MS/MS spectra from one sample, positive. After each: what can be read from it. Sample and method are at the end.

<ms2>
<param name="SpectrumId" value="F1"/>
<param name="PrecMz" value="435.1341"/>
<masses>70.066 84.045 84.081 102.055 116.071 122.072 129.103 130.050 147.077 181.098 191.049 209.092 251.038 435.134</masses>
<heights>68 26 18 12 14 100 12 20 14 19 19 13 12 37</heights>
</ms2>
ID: Candidate ion formulas, none certain: C19H23N4O6S+ (score 0.26, explains 100%). Fragments with one fitting formula: 147.077 C5H11N2O3+, 130.050 C5H8NO3+, 122.072 C6H8N3+, 116.071 C5H10NO2+, 102.055 C4H8NO2+, 84.081 C5H10N+, 84.045 C4H6NO+, 70.066 C4H8N+. Often a marker: 84.081 (lysine or pipecolate immonium), 84.045 (glutamate or glutamine fragment), 70.066 (proline immonium); isomers are possible. Retention 7.5 min.

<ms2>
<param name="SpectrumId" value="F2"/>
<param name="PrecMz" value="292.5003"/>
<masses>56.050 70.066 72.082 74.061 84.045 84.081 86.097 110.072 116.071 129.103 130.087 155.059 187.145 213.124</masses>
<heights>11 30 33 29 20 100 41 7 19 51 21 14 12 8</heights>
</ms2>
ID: Fragments with one fitting formula: 86.097 C5H12N+, 84.081 C5H10N+, 84.045 C4H6NO+, 74.061 C3H8NO+, 72.082 C4H10N+, 70.066 C4H8N+, 56.050 C3H6N+. Often a marker: 86.097 (leucine or isoleucine immonium), 84.081 (lysine or pipecolate immonium), 84.045 (glutamate or glutamine fragment); isomers are possible. Retention 6.8 min.

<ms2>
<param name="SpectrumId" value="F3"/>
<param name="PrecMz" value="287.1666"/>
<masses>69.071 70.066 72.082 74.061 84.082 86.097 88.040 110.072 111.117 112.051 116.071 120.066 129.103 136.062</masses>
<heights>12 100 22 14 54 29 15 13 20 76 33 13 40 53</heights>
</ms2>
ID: Fragments with one fitting formula: 111.117 C8H15+, 86.097 C5H12N+, 84.082 C5H10N+, 74.061 C3H8NO+, 72.082 C4H10N+, 70.066 C4H8N+, 69.071 C5H9+. Often a marker: 86.097 (leucine or isoleucine immonium), 84.082 (lysine or pipecolate immonium), 70.066 (proline immonium); isomers are possible. Retention 7.2 min.

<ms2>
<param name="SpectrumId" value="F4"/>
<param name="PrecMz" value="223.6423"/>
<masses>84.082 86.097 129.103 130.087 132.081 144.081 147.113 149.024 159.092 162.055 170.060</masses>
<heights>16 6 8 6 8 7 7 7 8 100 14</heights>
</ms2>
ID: No annotation. Retention 7.4 min.

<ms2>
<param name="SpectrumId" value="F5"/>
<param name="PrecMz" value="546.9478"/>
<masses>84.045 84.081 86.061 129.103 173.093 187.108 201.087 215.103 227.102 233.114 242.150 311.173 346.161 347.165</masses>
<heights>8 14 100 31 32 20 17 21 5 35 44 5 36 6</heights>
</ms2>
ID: Fragments with one fitting formula: 173.093 C7H13N2O3+, 86.061 C4H8NO+, 84.081 C5H10N+, 84.045 C4H6NO+. Retention 6.5 min.

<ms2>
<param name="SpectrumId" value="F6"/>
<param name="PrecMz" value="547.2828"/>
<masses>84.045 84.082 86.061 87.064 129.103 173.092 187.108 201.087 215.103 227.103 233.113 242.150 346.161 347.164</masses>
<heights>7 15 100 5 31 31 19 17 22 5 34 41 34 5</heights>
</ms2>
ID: Fragments with one fitting formula: 173.092 C7H13N2O3+, 86.061 C4H8NO+, 84.082 C5H10N+, 84.045 C4H6NO+. Often a marker: 84.082 (lysine or pipecolate immonium); isomers are possible. Retention 6.5 min.

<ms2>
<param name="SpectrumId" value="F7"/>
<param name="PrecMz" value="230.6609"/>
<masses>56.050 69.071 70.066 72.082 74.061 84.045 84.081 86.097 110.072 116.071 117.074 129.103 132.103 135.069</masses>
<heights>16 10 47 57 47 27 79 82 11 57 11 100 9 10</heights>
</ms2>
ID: Not annotated. Retention 7.4 min.

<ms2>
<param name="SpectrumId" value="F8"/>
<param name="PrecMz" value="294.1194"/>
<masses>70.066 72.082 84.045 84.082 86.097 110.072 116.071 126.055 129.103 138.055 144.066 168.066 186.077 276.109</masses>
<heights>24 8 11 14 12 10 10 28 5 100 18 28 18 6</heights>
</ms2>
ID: [M+H]+ of C11H19NO8; best candidate, uncertain: N-Acetylmuramic Acid, CC(=O)NC1C(O)OC(CO)C(O)C1OC(C)C(=O)O. Retention 6.6 min.
Annotated peaks: m/z 70.066 C4H8N+ | m/z 72.082 C4H10N+ | m/z 84.045 C4H6NO+ | m/z 84.082 C5H10N+ | m/z 86.097 C5H12N+ | m/z 116.071 C5H10NO2+ | m/z 126.055 C6H8NO2+ | m/z 138.055 C7H8NO2+ | m/z 144.066 C6H10NO3+ | m/z 168.066 C8H10NO3+ | m/z 186.077 C8H12NO4+ | m/z 276.109 C11H18NO7+ loss of H2O
Structure candidates for C11H19NO8 [M+H]+, most likely first: N-Acetylmuramic Acid, CC(=O)NC1C(O)OC(CO)C(O)C1OC(C)C(=O)O (66%) | something else (34%)

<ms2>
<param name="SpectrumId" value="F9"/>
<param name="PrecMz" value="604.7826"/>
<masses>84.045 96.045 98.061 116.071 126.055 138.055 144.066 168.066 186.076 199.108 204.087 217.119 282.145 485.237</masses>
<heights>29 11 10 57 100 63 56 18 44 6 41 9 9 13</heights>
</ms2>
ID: Fragments with one fitting formula: 144.066 C6H10NO3+, 116.071 C5H10NO2+, 98.061 C5H8NO+, 96.045 C5H6NO+, 84.045 C4H6NO+. Often a marker: 84.045 (glutamate or glutamine fragment); isomers are possible. Retention 7.1 min.

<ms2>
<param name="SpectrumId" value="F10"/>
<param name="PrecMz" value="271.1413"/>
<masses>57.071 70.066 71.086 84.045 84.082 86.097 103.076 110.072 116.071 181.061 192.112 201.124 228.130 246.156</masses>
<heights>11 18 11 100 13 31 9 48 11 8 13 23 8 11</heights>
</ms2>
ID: Candidate ion formulas, none certain: C11H19N4O4+ (score 0.10, explains 92%). Fragments with one fitting formula: 116.071 C5H10NO2+, 103.076 C5H11O2+, 86.097 C5H12N+, 84.082 C5H10N+, 84.045 C4H6NO+, 71.086 C5H11+, 70.066 C4H8N+, 57.071 C4H9+. Often a marker: 86.097 (leucine or isoleucine immonium), 84.045 (glutamate or glutamine fragment), 70.066 (proline immonium); isomers are possible. Retention 6.6 min.

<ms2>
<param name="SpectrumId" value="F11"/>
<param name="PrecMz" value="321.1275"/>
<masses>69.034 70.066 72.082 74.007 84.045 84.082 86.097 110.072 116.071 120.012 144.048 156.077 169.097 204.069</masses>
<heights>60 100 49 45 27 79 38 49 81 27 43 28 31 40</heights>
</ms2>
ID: Candidate ion formulas, none certain: C16H21N2O3S+ (score 0.62, explains 83%). If right, neutral C16H20N2O3S, [M+H]+. If C16H21N2O3S+: fragment formulas: 204.069 C8H14NO3S+, 169.097 C8H13N2O2+, 144.048 C6H10NOS+, 120.012 C3H6NO2S+, 116.071 C5H10NO2+, 86.097 C5H12N+, 84.082 C5H10N+, 84.045 C4H6NO+, 74.007 C2H4NS+, 72.082 C4H10N+, 70.066 C4H8N+, 69.034 C4H5O+. Retention 7.3 min.

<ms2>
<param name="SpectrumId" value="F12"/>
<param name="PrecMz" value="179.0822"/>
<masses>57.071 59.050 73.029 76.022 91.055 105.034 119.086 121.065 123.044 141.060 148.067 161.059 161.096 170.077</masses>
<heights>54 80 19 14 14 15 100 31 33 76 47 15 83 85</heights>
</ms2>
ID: Tentative composition C9H11N2O2+. Retention 6.9 min.

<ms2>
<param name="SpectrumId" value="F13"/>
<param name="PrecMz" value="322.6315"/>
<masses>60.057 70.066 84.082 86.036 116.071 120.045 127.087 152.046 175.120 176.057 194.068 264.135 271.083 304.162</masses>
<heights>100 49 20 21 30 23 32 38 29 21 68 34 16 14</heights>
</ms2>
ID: Fragments with one fitting formula: 116.071 C5H10NO2+, 84.082 C5H10N+, 70.066 C4H8N+. Often a marker: 84.082 (lysine or pipecolate immonium), 70.066 (proline immonium); isomers are possible. Retention 6.9 min.

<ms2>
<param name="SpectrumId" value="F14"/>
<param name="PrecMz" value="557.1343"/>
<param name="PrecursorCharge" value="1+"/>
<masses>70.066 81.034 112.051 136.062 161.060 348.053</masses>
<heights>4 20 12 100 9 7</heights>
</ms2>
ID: Tentatively Nc1ccn(C2CC(OP(O)(=S)OCC3OC(n4cnc5c(N)ncnc54)CC3O)C(CO)O2)c(=O)n1 or a related isomer (C19H25N8O8PS, [M+H]+). Retention 7.3 min.
Annotated peaks: m/z 70.066 C4H8N+ | m/z 81.034 C5H5O+ | m/z 112.051 C4H6N3O+ | m/z 136.062 C5H6N5+
Structure candidates for C19H25N8O8PS [M+H]+, most likely first: Nc1ccn(C2CC(OP(O)(=S)OCC3OC(n4cnc5c(N)ncnc54)CC3O)C(CO)O2)c(=O)n1 (22%) | Nc1ccn(C2CC(OP(O)(=S)OC3CC(n4cnc5c(N)ncnc54)OC3CO)C(CO)O2)c(=O)n1 (4%) | something else (74%)

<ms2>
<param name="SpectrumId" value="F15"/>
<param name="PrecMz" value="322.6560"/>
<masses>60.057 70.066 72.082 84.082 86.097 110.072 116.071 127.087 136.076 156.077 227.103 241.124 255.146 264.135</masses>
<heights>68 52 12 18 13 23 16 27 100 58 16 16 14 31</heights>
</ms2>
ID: Fragments with one fitting formula: 116.071 C5H10NO2+, 86.097 C5H12N+, 84.082 C5H10N+, 72.082 C4H10N+, 70.066 C4H8N+. Often a marker: 84.082 (lysine or pipecolate immonium), 70.066 (proline immonium); isomers are possible. Retention 7.4 min.

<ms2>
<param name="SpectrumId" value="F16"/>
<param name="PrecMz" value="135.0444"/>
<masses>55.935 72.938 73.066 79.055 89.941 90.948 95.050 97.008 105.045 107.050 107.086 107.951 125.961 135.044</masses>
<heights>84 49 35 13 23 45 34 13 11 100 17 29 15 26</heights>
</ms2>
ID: The ion is C8H7O2+. Much of the strong signal is not assigned to this ion. Retention 6.1 min.

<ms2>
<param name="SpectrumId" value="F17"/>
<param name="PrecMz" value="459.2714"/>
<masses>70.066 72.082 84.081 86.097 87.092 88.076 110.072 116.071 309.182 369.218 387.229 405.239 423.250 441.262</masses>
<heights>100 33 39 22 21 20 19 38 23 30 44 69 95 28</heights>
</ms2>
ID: Candidate ion formulas, none certain: C22H39N2O8+ (score 0.65, explains 93%); C23H35N6O4+ (score 0.13, explains 100%). If right, neutral C22H38N2O8, [M+H]+. If C22H39N2O8+: main product ions: 441.262 C22H37N2O7+, 423.250 C22H35N2O6+, 405.239 C22H33N2O5+, 387.229 C22H31N2O4+, 369.218 C22H29N2O3+, 309.182 C16H25N2O4+, 116.071 C5H10NO2+, 88.076 C4H10NO+, 87.092 C4H11N2+, 86.097 C5H12N+, 84.081 C5H10N+, 72.082 C4H10N+, 70.066 C4H8N+. Precursor loses H2O to 441.262, 2 H2O to 423.250, 3 H2O to 405.239. Retention 7.6 min.

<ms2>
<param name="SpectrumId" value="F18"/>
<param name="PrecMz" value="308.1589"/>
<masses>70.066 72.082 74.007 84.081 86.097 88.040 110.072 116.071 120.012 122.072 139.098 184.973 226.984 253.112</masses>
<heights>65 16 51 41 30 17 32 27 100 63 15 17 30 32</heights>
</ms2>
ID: Fragments with one fitting formula: 139.098 C6H11N4+, 116.071 C5H10NO2+, 88.040 C3H6NO2+, 86.097 C5H12N+, 84.081 C5H10N+, 72.082 C4H10N+, 70.066 C4H8N+. Often a marker: 86.097 (leucine or isoleucine immonium), 84.081 (lysine or pipecolate immonium), 70.066 (proline immonium); isomers are possible. Retention 7.5 min.

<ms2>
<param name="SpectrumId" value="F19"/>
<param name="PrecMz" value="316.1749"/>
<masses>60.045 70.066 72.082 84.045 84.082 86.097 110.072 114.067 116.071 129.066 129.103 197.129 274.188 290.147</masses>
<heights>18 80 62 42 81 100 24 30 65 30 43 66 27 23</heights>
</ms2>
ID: Candidate ion formulas, none certain: C15H26NO6+ (score 0.29, explains 56%). Fragments with one fitting formula: 129.066 C5H9N2O2+, 116.071 C5H10NO2+, 86.097 C5H12N+, 84.082 C5H10N+, 84.045 C4H6NO+, 72.082 C4H10N+, 70.066 C4H8N+, 60.045 C2H6NO+. Often a marker: 86.097 (leucine or isoleucine immonium), 84.082 (lysine or pipecolate immonium), 84.045 (glutamate or glutamine fragment); isomers are possible. Retention 7.4 min.

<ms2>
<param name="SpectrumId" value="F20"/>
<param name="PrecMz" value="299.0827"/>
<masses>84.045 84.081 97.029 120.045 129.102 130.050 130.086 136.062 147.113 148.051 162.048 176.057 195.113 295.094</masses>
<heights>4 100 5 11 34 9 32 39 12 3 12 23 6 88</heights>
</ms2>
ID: Fragments with one fitting formula: 130.050 C5H8NO3+, 84.081 C5H10N+. Often a marker: 84.081 (lysine or pipecolate immonium); isomers are possible. Retention 7.4 min.

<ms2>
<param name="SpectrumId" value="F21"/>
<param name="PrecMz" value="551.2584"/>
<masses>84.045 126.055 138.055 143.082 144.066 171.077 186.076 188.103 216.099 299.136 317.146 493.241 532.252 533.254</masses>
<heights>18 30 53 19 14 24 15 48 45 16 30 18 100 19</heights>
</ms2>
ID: Fragments with one fitting formula: 171.077 C7H11N2O3+, 144.066 C6H10NO3+, 143.082 C6H11N2O2+, 84.045 C4H6NO+. Often a marker: 84.045 (glutamate or glutamine fragment); isomers are possible. Retention 6.9 min.

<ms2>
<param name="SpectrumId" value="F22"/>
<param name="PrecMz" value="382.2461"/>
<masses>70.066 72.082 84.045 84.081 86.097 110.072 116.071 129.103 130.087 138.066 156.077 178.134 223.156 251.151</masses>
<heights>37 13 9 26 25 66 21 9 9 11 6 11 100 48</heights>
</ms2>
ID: Tentatively CCC(C)C(NC(=O)C(Cc1cnc[nH]1)NC(=O)C(N)CC(C)C)C(=O)O or a related isomer (C18H31N5O4, [M+H]+). Retention 7.3 min.
Annotated peaks: m/z 70.066 C4H8N+ | m/z 72.082 C4H10N+ | m/z 84.045 C4H6NO+ | m/z 84.081 C5H10N+ | m/z 86.097 C5H12N+ | m/z 110.072 C5H8N3+ | m/z 116.071 C5H10NO2+ | m/z 129.103 C6H13N2O+ | m/z 130.087 C6H12NO2+ | m/z 138.066 C6H8N3O+ | m/z 156.077 C6H10N3O2+ | m/z 178.134 C10H16N3+ | m/z 223.156 C11H19N4O+ | m/z 251.151 C12H19N4O2+

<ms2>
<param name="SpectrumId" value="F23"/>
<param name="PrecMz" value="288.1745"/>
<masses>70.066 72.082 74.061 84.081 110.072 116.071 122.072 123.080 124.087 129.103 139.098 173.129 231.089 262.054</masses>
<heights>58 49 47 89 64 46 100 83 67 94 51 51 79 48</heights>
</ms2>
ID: Candidate ion formulas, none certain: C13H26N3O2S+ (score 0.15, explains 73%). Fragments with one fitting formula: 116.071 C5H10NO2+, 84.081 C5H10N+, 74.061 C3H8NO+, 72.082 C4H10N+, 70.066 C4H8N+. Often a marker: 84.081 (lysine or pipecolate immonium), 70.066 (proline immonium); isomers are possible. Retention 7.2 min.

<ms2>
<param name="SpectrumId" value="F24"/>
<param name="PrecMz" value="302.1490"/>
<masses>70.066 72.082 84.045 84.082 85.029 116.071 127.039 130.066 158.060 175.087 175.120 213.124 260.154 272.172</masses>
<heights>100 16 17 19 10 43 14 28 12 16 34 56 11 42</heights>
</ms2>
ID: Fragments with one fitting formula: 130.066 C9H8N+, 116.071 C5H10NO2+, 85.029 C4H5O2+, 84.082 C5H10N+, 84.045 C4H6NO+, 72.082 C4H10N+, 70.066 C4H8N+. Often a marker: 130.066 (indole methylene), 84.082 (lysine or pipecolate immonium), 84.045 (glutamate or glutamine fragment); isomers are possible. Retention 6.8 min.

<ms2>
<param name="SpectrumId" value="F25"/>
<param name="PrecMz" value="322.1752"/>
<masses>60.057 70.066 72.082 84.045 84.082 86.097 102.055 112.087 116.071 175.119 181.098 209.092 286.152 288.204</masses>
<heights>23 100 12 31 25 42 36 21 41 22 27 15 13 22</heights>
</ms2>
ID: Tentative composition C14H25N3NaO4+. The call may need more than this one scan. Retention 7.1 min.
Annotated peaks: m/z 70.066 C4H8N+ | m/z 72.082 C4H10N+ | m/z 84.045 C4H6NO+ | m/z 84.082 C5H10N+ | m/z 86.097 C5H12N+ | m/z 102.055 C4H8NO2+ | m/z 112.087 C5H10N3+ | m/z 116.071 C5H10NO2+ | m/z 181.098 C9H13N2O2+ | m/z 209.092 C10H13N2O3+
Structure candidates for C14H25N3O4 [M+Na]+, most likely first: Leu-Ala-Pro, CC(C)CC(N)C(=O)NC(C)C(=O)N1CCCC1C(=O)O (12%) | Ile-Ala-Pro, CCC(C)C(N)C(=O)NC(C)C(=O)N1CCCC1C(=O)O (5%) | something else (83%)

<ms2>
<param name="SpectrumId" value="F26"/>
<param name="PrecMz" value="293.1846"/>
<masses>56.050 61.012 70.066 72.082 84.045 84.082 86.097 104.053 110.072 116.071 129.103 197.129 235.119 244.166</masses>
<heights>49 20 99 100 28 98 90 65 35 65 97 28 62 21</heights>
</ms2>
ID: Fragments with one fitting formula: 116.071 C5H10NO2+, 86.097 C5H12N+, 84.082 C5H10N+, 84.045 C4H6NO+, 72.082 C4H10N+, 70.066 C4H8N+, 56.050 C3H6N+. Often a marker: 86.097 (leucine or isoleucine immonium), 84.082 (lysine or pipecolate immonium), 84.045 (glutamate or glutamine fragment); isomers are possible. Retention 7.5 min.

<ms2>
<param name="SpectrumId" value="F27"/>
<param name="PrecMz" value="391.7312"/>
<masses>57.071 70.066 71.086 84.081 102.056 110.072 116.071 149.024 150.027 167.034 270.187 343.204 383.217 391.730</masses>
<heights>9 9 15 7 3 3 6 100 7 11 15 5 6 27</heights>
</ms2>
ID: Fragments with one fitting formula: 116.071 C5H10NO2+, 84.081 C5H10N+, 71.086 C5H11+, 70.066 C4H8N+, 57.071 C4H9+. Retention 6.5 min.

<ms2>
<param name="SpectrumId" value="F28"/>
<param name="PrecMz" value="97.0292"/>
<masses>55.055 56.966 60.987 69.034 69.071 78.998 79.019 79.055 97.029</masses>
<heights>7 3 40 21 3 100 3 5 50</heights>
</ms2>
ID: Tentative composition C5H5O2+. Possibly formed in the source. Retention 6.6 min.

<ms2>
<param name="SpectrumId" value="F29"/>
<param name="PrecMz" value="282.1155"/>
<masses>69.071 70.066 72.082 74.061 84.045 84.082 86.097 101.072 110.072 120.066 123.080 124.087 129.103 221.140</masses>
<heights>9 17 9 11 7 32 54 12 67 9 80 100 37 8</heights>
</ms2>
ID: Fragments with one fitting formula: 120.066 C4H10NO3+, 86.097 C5H12N+, 84.082 C5H10N+, 84.045 C4H6NO+, 74.061 C3H8NO+, 72.082 C4H10N+, 70.066 C4H8N+, 69.071 C5H9+. Often a marker: 86.097 (leucine or isoleucine immonium), 84.082 (lysine or pipecolate immonium), 70.066 (proline immonium); isomers are possible. Retention 6.6 min.

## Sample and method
Source: Mus musculus
Acquired on: Q-Exactive
Study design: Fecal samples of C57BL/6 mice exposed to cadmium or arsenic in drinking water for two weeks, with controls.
Run details: material: feces; strain: C57BL/6; time: 2 weeks exposure; method: nanoLC Q-Exactive positive DDA; medium: drinking water
Project: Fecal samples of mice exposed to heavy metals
